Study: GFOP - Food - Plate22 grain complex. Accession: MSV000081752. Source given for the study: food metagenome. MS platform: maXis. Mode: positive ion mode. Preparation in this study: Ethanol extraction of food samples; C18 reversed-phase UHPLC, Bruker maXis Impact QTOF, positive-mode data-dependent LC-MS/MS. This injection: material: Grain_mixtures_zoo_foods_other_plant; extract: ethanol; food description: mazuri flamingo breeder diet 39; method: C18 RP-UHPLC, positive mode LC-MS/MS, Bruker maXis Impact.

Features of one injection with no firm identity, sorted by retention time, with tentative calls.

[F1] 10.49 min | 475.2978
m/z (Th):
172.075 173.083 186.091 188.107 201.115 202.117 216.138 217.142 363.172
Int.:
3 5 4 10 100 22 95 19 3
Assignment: Ion formula C28H44O4P+; adduct and structure open. This scan alone may not settle the call. Much of the strong signal is not assigned to this ion.

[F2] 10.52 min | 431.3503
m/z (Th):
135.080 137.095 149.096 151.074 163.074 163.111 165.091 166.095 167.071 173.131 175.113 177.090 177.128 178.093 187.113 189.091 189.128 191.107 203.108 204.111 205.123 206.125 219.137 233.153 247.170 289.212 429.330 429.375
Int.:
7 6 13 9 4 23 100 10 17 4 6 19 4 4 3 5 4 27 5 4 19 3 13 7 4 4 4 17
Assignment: Best ion formula, uncertain: C28H47O3+. This scan alone may not settle the call.
Candidates for C28H46O3 [M+H]+, with the chance of each: 7% CC1=C(C)C2=C(CCC(C)(CCCC(C)CCCC(C)CCCC(C)C)O2)C(=O)C1=O | 4% CC(=CCC1=C(O)C(C)=C(C)C(=O)C1=O)CCCC(C)CCCC(C)CCCC(C)C | 3% Cc1c(O)cc2c(c1C)OC(C)(CCCC(C)CCCC(C)CCCC(C)C)CC2=O | 86% not listed
Assigned peaks: 247.170: C16H23O2+ loss of C12H24O | 233.153: C15H21O2+ loss of C13H26O | 219.137: C14H19O2+ | 205.123: C13H17O2+ | 191.107: C12H15O2+ | 189.091: C12H13O2+ | 165.091: C10H13O2+ | 149.096: C10H13O+ | 137.095: C9H13O+ | 135.080: C9H11O+

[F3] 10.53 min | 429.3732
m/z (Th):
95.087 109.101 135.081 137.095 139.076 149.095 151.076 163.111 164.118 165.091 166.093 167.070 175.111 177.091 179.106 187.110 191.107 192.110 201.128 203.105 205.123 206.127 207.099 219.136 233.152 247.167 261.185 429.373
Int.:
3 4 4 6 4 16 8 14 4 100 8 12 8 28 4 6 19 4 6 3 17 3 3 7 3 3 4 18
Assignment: Best ion formula, uncertain: C29H49O2+.
Candidates, with the chance of each: 30% Cc1c(C)c2c(c(C)c1O)C=CC(C)(CCCC(C)CCCC(C)CCCC(C)C)O2 as [M+H]+ | 7% Tocopherylquinone, CC1=C(C)C(=O)C(CCC(C)(O)CCCC(C)CCCC(C)CCCC(C)C)=C(C)C1=O as [M+H-H2O]+ | 63% not listed
Assigned peaks: 429.373: C29H49O2+ precursor | 205.123: C13H17O2+ | 201.128: C14H17O+ | 191.107: C12H15O2+ | 177.091: C11H13O2+ | 175.111: C12H15O+ | 165.091: C10H13O2+ | 163.111: C11H15O+ | 151.076: C9H11O2+ | 149.095: C10H13O+ | 139.076: C8H11O2+ | 135.081: C9H11O+ | 109.101: C8H13+

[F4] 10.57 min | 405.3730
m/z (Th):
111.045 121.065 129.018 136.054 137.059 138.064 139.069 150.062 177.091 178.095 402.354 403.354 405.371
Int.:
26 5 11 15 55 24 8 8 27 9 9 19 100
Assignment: Best ion formula, uncertain: C27H49O2+. This scan alone may not settle the call.

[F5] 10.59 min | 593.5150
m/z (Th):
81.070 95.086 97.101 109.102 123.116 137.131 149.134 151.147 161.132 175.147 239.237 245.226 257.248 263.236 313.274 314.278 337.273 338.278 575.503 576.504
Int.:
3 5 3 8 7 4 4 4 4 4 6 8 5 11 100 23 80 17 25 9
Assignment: Best ion formula, uncertain: C37H69O5+.
Assigned peaks: 575.503: C37H67O4+ loss of H2O | 337.273: C21H37O3+ | 313.274: C19H37O3+ | 263.236: C18H31O+ | 257.248: C16H33O2+ | 245.226: C18H29+ | 239.237: C16H31O+ | 123.116: C9H15+ | 109.102: C8H13+ | 95.086: C7H11+

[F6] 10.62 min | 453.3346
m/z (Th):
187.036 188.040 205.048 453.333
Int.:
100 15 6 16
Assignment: Best ion formula, uncertain: C28H46NaO3+.
Candidates for C28H46O3 [M+Na]+, with the chance of each: 11% Cc1c(O)cc2c(c1C=O)OC(C)(CCCC(C)CCCC(C)CCCC(C)C)CC2 | 10% Cc1cc(O)c(C=O)c2c1OC(C)(CCCC(C)CCCC(C)CCCC(C)C)CC2 | 6% CC(=O)c1c(O)ccc2c1OC(C)(CCCC(C)CCCC(C)CCCC(C)C)CC2 | 4% CC(=O)c1cc2c(cc1O)OC(C)(CCCC(C)CCCC(C)CCCC(C)C)CC2 | 69% not listed
Assigned peaks: 453.333: C28H46NaO3+ precursor | 187.036: C9H8NaO3+

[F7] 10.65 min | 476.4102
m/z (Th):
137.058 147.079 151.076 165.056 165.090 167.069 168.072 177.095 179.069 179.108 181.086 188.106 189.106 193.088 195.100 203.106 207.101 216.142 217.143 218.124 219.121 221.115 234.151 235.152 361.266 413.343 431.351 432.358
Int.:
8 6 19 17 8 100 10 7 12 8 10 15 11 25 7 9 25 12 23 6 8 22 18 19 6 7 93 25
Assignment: Ranked ion formulas (unconfirmed): C30H54NO3+, score 0.68. The first would be C30H53NO3 as [M+H]+. If C30H54NO3+: assigned ions: 431.351 C28H47O3+, 413.343 C28H45O2+, 207.101 C12H15O3+, 181.086 C10H13O3+, 167.069 C9H11O3+, 151.076 C9H11O2+. Precursor loses C2H7N to 431.351.

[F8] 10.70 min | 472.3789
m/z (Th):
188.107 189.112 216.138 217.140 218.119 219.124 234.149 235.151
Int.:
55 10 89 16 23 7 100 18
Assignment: Best ion formula, uncertain: C30H50NO3+.
Assigned peaks: 234.149: C14H20NO2+ | 216.138: C14H18NO+ | 188.107: C12H14NO+

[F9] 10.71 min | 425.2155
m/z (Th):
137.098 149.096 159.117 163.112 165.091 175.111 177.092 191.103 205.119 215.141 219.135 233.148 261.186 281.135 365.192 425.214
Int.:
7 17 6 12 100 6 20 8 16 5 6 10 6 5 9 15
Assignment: Low-mass fragments fit 165.091 C10H13O2+, 163.112 C11H15O+, 159.117 C12H15+, 149.096 C10H13O+.

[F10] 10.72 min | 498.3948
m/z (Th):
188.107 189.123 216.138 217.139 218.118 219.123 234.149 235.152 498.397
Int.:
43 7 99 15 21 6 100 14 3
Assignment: Best ion formula, uncertain: C32H52NO3+.
Assigned peaks: 498.397: C32H52NO3+ precursor | 234.149: C14H20NO2+ | 218.118: C13H16NO2+ | 216.138: C14H18NO+ | 188.107: C12H14NO+

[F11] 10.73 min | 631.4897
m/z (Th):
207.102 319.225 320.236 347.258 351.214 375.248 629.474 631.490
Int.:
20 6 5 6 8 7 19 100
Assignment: Ion C37H68NaO6+, likely [M+Na]+ of C37H68O6; structure open. This scan alone may not settle the call.
Assigned peaks: 631.490: C37H68NaO6+ precursor | 351.214: C18H32NaO5+ | 347.258: C22H35O3+ | 319.225: C18H32NaO3+ | 207.102: C12H15O3+

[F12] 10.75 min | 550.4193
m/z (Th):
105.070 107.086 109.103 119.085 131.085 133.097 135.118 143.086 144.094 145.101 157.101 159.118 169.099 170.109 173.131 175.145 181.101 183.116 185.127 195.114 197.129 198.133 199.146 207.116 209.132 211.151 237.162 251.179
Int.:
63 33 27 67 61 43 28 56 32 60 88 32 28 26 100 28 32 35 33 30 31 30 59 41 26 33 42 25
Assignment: Low-mass fragments fit 157.101 C12H13+, 145.101 C11H13+, 143.086 C11H11+, 133.097 C5H13N2O2+, 131.085 C10H11+, 119.085 C9H11+, 107.086 C8H11+, 105.070 C8H9+.

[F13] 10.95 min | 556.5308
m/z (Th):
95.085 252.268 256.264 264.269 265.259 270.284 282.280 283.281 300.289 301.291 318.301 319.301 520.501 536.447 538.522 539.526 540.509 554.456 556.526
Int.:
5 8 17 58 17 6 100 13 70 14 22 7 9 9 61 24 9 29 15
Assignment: Likely the lipid Cer 34:0;O3 (C34H69NO4, [M+H]+).
Assigned peaks: 556.526: C34H70NO4+ precursor | 318.301: C18H40NO3+ | 300.289: C18H38NO2+ | 282.280: C18H36NO+ | 264.269: C18H34N+ | 256.264: C16H34NO+ | 252.268: C17H34N+ | 95.085: C7H11+

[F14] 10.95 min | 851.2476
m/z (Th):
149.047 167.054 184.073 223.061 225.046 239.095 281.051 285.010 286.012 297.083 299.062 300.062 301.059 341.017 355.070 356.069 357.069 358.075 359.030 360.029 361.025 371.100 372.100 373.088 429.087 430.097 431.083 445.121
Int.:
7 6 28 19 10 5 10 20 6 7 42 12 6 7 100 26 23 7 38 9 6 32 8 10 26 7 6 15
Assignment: Likely siloxane background ion.

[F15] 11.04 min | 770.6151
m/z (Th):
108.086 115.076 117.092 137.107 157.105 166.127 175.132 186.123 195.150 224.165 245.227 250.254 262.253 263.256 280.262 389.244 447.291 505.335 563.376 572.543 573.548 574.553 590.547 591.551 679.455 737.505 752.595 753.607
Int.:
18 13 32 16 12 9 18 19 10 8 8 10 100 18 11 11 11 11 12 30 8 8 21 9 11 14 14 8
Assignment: Ion C44H84NO9+, likely [M+H]+ of C44H83NO9; structure open.

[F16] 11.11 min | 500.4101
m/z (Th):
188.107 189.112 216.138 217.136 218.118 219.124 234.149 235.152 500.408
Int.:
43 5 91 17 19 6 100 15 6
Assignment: Best ion formula, uncertain: C32H54NO3+.
Assigned peaks: 500.408: C32H54NO3+ precursor | 234.149: C14H20NO2+ | 218.118: C13H16NO2+ | 216.138: C14H18NO+ | 188.107: C12H14NO+

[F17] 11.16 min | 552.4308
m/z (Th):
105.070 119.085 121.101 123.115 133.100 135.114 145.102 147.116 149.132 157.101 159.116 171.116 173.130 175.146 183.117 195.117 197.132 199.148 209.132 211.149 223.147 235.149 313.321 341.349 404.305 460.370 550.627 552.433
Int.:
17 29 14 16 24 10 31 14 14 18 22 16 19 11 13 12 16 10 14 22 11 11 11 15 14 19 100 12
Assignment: Low-mass fragments fit 171.116 C13H15+, 157.101 C12H13+, 149.132 C11H17+, 145.102 C11H13+, 133.100 C10H13+, 121.101 C9H13+, 119.085 C9H11+, 105.070 C8H9+.

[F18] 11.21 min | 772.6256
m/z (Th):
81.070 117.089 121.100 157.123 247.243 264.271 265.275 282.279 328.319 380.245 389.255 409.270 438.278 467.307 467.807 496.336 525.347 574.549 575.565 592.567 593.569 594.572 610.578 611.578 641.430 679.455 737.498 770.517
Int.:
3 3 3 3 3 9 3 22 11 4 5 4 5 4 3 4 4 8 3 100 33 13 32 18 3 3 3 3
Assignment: Ion C44H86NO9+, likely [M+H]+ of C44H85NO9; structure open.
Assigned peaks: 611.578: C42H75O2+ loss of C2H11NO7 | 610.578: C38H76NO4+ loss of C6H10O5 | 592.567: C38H74NO3+ loss of C6H12O6 | 389.255: C20H37O7+ | 282.279: C18H36NO+

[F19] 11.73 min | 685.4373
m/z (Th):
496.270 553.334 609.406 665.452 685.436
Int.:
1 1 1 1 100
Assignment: Best ion formula, uncertain: C42H63NaO4P+. This ion alone may not settle the call.
